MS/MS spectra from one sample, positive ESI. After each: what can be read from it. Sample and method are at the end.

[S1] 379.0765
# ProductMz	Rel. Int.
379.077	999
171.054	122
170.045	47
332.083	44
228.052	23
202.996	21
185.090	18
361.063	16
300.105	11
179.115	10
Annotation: Ranked ion formulas (unconfirmed): C17H19N2O4S2+, score 0.37. Eluted at 1.4 min.

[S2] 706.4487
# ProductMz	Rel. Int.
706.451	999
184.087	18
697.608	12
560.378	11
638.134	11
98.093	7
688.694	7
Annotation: Best ion formula, uncertain: C39H64NO10+. A better scan would help confirm this. Eluted at 1.4 min.

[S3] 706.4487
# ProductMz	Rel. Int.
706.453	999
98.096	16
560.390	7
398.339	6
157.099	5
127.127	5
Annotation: Likely beta-Chaconine, CC1CCC2C(C)C3C(CC4C5CC=C6CC(OC7OC(CO)C(O)C(O)C7OC7OC(C)C(O)C(O)C7O)CCC6(C)C5CCC43C)N2C1 or a close isomer (C39H63NO10, [M+H]+). Likely class: Steroids and steroid derivatives. (p = 0.83). Eluted at 1.4 min.
Candidates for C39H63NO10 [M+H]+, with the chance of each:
  beta-Chaconine, CC1CCC2C(C)C3C(CC4C5CC=C6CC(OC7OC(CO)C(O)C(O)C7OC7OC(C)C(O)C(O)C7O)CCC6(C)C5CCC43C)N2C1 0.27
  CC1CCC(C(C)C2(C)CCC3C2=CCC2C3CC=C3CC(OC4OC(CO)C(O)C(O)C4OC4OC(C)C(O)C(O)C4O)CCC32C)NC1 0.12
  beta2-Chaconine, CC1CCC2C(C)C3C(CC4C5CC=C6CC(OC7OC(CO)C(OC8OC(C)C(O)C(O)C8O)C(O)C7O)CCC6(C)C5CCC43C)N2C1 0.09
  none of these 0.52
Fragment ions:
  m/z 706.453 precursor
  m/z 560.390 C33H54NO6+
  m/z 398.339 C27H44NO+
  m/z 157.099 C12H13+
  m/z 98.096 C6H12N+

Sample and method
Organism or sample type: Antarctic bacteria
Instrument: Agilent QTOF
Preparation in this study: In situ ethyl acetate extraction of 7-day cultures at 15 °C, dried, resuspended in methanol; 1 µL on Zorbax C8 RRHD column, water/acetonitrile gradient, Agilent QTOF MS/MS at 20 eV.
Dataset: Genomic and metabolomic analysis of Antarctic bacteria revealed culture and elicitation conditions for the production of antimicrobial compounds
